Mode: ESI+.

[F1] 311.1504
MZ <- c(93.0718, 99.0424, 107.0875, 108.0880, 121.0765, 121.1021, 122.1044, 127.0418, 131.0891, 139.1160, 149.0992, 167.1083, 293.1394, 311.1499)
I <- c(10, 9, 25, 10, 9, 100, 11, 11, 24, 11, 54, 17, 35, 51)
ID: Ion formula probably C16H23O6+. This scan alone may not settle the call. RT = 3.1 min

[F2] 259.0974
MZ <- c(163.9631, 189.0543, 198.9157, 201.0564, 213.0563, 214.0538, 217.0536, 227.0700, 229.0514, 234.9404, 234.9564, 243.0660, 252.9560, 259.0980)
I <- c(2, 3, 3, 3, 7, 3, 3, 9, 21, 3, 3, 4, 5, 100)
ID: Ion C15H15O4+, likely [M+H]+ of C15H14O4; structure open. RT = 3.1 min

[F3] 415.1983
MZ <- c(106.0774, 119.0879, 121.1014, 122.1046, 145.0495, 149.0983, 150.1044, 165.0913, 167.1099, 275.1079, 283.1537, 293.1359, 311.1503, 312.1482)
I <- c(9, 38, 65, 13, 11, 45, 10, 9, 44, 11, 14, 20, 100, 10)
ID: Ion formula probably C20H31O9+. This scan alone may not settle the call. RT = 3.1 min.
Annotated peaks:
311.1503: C16H23O6+
293.1359: C16H21O5+
283.1537: C15H23O5+
165.0913: C10H13O2+
145.0495: C6H9O4+
121.1014: C9H13+

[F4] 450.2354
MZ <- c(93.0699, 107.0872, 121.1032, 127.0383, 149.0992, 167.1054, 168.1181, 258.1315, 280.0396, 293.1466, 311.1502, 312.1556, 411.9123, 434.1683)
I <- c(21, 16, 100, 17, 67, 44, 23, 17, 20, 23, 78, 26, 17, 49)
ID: Composition C20H36NO10+; not identified further. This scan alone may not settle the call. Much of the strong signal is not assigned to this ion. RT = 3.1 min

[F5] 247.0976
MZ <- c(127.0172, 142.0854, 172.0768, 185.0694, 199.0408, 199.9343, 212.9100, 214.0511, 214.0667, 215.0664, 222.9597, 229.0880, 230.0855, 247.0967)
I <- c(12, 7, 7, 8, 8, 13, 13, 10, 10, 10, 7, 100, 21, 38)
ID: Ion C14H15O4+, likely [M+H]+ of C14H14O4; structure open. RT = 3.2 min

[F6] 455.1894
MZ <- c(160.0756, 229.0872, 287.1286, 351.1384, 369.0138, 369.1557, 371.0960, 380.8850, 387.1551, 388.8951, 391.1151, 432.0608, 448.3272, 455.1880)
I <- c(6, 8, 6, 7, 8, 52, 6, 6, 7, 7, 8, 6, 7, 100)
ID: Ion formula probably C20H32NaO10+. This scan alone may not settle the call. RT = 3.2 min

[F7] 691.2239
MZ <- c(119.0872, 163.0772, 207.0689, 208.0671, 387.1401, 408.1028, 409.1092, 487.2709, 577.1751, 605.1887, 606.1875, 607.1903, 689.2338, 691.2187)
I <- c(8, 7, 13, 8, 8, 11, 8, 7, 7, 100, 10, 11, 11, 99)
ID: Ion formula probably C31H40NaO16+. This scan alone may not settle the call. RT = 3.3 min.
Annotated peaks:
691.2187: C31H40NaO16+ (precursor)
605.1887: C29H33O14+

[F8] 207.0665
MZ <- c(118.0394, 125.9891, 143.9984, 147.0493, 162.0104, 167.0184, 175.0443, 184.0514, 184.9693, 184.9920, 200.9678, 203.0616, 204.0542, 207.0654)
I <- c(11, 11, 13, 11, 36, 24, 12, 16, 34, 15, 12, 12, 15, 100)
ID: Composition C11H11O4+; not identified further. This scan alone may not settle the call. Much of the strong signal is not assigned to this ion. RT = 3.3 min

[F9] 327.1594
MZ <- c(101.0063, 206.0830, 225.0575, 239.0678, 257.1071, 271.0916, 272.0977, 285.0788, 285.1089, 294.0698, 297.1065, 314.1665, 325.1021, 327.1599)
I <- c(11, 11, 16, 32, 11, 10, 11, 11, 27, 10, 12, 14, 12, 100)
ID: Ion formula probably C20H23O4+. Much of the strong signal is not assigned to this ion. RT = 3.4 min

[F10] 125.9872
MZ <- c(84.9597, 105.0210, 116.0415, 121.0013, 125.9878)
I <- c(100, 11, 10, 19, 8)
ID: Ion formula probably C3H6Cl2N+. RT = 3.4 min.
Annotated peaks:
125.9878: C3H6Cl2N+ (precursor)
84.9597: CH3Cl2+

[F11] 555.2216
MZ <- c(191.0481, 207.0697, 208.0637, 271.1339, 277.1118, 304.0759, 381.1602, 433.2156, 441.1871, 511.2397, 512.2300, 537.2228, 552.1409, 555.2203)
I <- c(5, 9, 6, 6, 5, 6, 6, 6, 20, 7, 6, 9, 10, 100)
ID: Ion formula probably C28H36NaO10+. This scan alone may not settle the call. RT = 3.5 min

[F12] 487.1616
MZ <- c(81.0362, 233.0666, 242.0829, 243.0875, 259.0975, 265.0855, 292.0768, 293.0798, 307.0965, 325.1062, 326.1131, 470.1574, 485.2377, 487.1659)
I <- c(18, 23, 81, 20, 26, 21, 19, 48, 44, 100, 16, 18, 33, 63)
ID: Precursor loses C6H10O5 to 325.1062, C6H12O6 to 307.0965. RT = 3.5 min

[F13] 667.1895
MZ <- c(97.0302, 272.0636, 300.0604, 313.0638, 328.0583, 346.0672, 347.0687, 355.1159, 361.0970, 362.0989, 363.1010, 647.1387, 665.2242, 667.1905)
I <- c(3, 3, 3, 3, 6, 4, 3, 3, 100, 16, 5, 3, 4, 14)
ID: [M+H]+ of C30H34O17; a weak lead is COc1cc(-c2cc(=O)c3c(O)c(OC)c(O)c(OC)c3o2)ccc1OC1OC(COC(=O)CC(C)(O)CC(=O)O)C(O)C(O)C1O or something close to it. Class: Flavonoids. RT = 3.6 min.
Annotated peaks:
667.1905: C30H35O17+ (precursor)
361.0970: C11H21O13+
Chance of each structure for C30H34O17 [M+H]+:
COc1cc(-c2cc(=O)c3c(O)c(OC)c(OC4OC(COC(=O)CC(C)(O)CC(=O)O)C(O)C(O)C4O)c(OC)c3o2)ccc1O (0.13)
COc1cc(-c2cc(=O)c3c(O)c(OC)c(O)c(OC)c3o2)ccc1OC1OC(COC(=O)CC(C)(O)CC(=O)O)C(O)C(O)C1O (0.09)
COc1cc(-c2cc(=O)c3c(O)c(OC)c(OC4OC(COC(=O)CC(C)(O)CC(=O)O)C(O)C(O)C4O)cc3o2)cc(OC)c1O (in silico) (0.07)
something else (0.71)

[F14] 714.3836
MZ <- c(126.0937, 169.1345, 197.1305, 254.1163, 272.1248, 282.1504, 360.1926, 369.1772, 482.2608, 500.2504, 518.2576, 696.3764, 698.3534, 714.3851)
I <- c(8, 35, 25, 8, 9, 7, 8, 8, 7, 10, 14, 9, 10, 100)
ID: Ion C35H52N7O9+, likely [M+H]+ of C35H51N7O9; structure open. Class: Carboxylic acids and derivatives. This scan alone may not settle the call. RT = 3.6 min.
Annotated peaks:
714.3851: C35H52N7O9+ (precursor)
698.3534: C34H48N7O9+
696.3764: C35H50N7O8+
500.2504: C25H34N5O6+
197.1305: C15H17+
169.1345: C9H17N2O+
Chance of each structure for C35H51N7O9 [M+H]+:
CC(C)C1NC(=O)C2CCCN2C(=O)C(C(C)C)NC(=O)C2CCCN2C(=O)C(C(C)O)NC(=O)CNC(=O)C(Cc2ccc(O)cc2)NC1=O (in silico) (0.17)
something else (0.83)

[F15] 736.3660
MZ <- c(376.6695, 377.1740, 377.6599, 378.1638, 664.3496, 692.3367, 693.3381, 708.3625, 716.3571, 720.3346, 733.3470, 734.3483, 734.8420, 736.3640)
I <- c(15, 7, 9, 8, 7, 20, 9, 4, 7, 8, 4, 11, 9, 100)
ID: Ion formula probably C35H51N7NaO9+. This scan alone may not settle the call. RT = 3.6 min.
Annotated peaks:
736.3640: C35H51N7NaO9+ (precursor)
720.3346: C34H47N7NaO9+
708.3625: C34H51N7NaO8+
664.3496: C34H46N7O7+

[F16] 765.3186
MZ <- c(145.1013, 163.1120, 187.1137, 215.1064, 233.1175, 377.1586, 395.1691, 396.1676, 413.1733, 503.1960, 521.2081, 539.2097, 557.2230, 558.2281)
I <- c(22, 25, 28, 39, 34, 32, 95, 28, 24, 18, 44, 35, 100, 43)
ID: Ion formula probably C34H53O19+. This scan alone may not settle the call. RT = 3.6 min.
Annotated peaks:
539.2097: C26H35O12+
521.2081: C19H37O16+
503.1960: C19H35O15+
413.1733: C27H25O4+
395.1691: C20H27O8+
377.1586: C20H25O7+
233.1175: C14H17O3+
215.1064: C14H15O2+
163.1120: C11H15O+
145.1013: C11H13+

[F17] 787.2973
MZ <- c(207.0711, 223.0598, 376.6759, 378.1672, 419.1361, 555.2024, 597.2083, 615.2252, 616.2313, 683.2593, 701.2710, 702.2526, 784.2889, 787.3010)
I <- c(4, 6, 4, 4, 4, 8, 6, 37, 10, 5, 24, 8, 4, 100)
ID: Ion formula probably C34H52NaO19+. Another ion of the same compound would help confirm this. RT = 3.6 min.
Annotated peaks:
787.3010: C34H52NaO19+ (precursor)
683.2593: C32H43O16+
223.0598: C11H11O5+

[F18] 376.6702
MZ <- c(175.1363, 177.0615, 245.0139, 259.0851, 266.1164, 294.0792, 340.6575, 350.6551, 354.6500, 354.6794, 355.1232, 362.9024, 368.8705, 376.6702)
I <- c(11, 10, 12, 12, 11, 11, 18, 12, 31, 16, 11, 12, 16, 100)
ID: Likely inorganic or metal-containing ion. This scan alone may not settle the call. RT = 3.6 min

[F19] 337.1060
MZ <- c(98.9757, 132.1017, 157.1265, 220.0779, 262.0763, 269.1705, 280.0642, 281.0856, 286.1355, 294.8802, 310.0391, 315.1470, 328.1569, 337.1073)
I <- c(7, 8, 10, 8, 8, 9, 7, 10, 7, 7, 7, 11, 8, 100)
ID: Composition C18H18NaO5+; not identified further. Another ion of the same compound would help confirm this. RT = 3.6 min

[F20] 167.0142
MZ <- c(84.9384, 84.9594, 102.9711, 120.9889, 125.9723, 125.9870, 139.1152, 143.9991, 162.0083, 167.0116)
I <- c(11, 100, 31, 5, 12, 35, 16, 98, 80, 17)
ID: Likely manganese adduct ion: MnC6H10NO+. RT = 3.7 min

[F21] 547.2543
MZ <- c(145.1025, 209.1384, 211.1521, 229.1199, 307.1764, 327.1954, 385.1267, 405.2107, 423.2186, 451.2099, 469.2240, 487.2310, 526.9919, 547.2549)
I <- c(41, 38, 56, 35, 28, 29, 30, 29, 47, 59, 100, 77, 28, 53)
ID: Ion formula probably C29H39O10+. RT = 3.7 min.
Annotated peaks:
547.2549: C29H39O10+ (precursor)
487.2310: C27H35O8+
469.2240: C27H33O7+
451.2099: C27H31O6+
405.2107: C19H33O9+
385.1267: C21H21O7+
327.1954: C21H27O3+
307.1764: C14H27O7+
229.1199: C15H17O2+
209.1384: C9H21O5+

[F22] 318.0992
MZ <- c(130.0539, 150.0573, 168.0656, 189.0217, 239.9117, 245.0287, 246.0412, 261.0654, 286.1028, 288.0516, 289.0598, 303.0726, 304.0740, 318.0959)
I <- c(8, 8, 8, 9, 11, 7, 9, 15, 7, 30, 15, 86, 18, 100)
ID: Ion formula probably C16H16NO6+. This scan alone may not settle the call. RT = 3.7 min.
Annotated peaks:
318.0959: C16H16NO6+ (precursor)
288.0516: C14H10NO6+
246.0412: C12H8NO5+
168.0656: C8H10NO3+

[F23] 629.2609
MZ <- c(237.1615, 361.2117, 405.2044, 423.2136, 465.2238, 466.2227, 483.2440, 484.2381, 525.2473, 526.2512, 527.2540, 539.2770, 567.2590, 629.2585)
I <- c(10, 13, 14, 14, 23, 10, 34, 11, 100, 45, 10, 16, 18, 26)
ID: Ion formula probably C31H42NaO12+. This scan alone may not settle the call. RT = 3.7 min.
Annotated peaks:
629.2585: C31H42NaO12+ (precursor)
567.2590: C30H40NaO9+
361.2117: C23H30NaO2+

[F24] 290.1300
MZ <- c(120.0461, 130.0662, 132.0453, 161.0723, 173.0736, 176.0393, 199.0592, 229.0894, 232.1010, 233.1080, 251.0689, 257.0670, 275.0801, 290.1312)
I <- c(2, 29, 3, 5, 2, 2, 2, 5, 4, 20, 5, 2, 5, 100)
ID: Ion C18H16N3O+, likely [M+H]+ of C18H15N3O; structure open. This scan alone may not settle the call. RT = 3.8 min.
Annotated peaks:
290.1312: C18H16N3O+ (precursor)
233.1080: C16H13N2+
132.0453: C8H6NO+
130.0662: C9H8N+
Chance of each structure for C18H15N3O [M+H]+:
2-(1H-indol-3-ylmethyl)-3-methyl-2,7-naphthyridin-1-one, Cc1cc2ccncc2c(=O)n1Cc1c[nH]c2ccccc12 (0.15)
something else (0.85)

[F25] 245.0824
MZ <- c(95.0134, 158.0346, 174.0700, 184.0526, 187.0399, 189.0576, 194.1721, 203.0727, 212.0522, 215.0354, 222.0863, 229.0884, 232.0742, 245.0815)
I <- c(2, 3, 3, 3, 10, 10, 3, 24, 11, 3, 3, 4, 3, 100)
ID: Composition C14H13O4+; not identified further. This scan alone may not settle the call. RT = 3.8 min

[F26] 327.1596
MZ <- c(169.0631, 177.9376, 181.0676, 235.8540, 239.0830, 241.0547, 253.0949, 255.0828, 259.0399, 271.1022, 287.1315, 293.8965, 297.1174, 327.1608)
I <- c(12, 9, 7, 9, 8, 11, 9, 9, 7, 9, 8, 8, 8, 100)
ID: Ion formula probably C20H23O4+. RT = 3.9 min

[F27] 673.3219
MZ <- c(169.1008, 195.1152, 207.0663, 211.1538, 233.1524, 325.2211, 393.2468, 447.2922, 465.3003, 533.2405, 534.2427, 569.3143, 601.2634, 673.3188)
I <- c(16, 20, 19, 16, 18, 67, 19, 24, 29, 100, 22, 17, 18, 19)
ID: By mass alone: 169.1008 C13H13+. RT = 3.9 min

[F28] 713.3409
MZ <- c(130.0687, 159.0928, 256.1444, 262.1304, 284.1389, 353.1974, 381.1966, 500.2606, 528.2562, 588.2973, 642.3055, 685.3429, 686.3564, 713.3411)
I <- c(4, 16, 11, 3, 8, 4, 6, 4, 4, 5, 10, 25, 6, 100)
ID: Ion C37H45N8O7+, likely [M+H]+ of C37H44N8O7; structure open. Class: Carboxylic acids and derivatives. This scan alone may not settle the call. RT = 4.0 min.
Annotated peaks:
713.3411: C37H45N8O7+ (precursor)
685.3429: C36H45N8O6+
642.3055: C34H40N7O6+
284.1389: C16H18N3O2+
256.1444: C15H18N3O+
159.0928: C10H11N2+
Chance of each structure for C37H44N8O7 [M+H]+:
CC1NC(=O)CNC(=O)CNC(=O)C(Cc2ccccc2)NC(=O)C(Cc2c[nH]c3ccccc23)NC(=O)C2CCCN2C(=O)C2CCCN2C1=O (in silico) (0.17)
something else (0.83)

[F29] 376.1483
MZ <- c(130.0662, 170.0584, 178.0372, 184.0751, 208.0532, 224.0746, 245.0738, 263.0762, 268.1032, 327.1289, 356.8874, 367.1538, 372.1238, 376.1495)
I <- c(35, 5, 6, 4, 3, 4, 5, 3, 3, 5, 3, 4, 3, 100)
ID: Ion C18H22N3O6+, likely [M+H]+ of C18H21N3O6; structure open. This scan alone may not settle the call. RT = 4.0 min.
Annotated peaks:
376.1495: C18H22N3O6+ (precursor)
184.0751: C12H10NO+
170.0584: C11H8NO+
130.0662: C9H8N+
Chance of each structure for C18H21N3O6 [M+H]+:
CC(NC(=O)CCC(NC(=O)Cc1c[nH]c2ccccc12)C(=O)O)C(=O)O (in silico) (0.08)
CCOC(=O)C(NC(=O)C(Cc1c[nH]c2ccccc12)=NO)C(=O)OCC (0.03)
something else (0.89)

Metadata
Sample origin: Citrus sinensis
Instrument: maXis 4G
Preparation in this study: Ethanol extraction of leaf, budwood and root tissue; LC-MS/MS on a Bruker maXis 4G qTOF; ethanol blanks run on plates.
Sample: strain: Hamlin scion; setting: orchard grove; extract: ethanol; genotype: rootstock Swingle; disease rating: 3.5; health: Sick; material: Budwood
Dataset: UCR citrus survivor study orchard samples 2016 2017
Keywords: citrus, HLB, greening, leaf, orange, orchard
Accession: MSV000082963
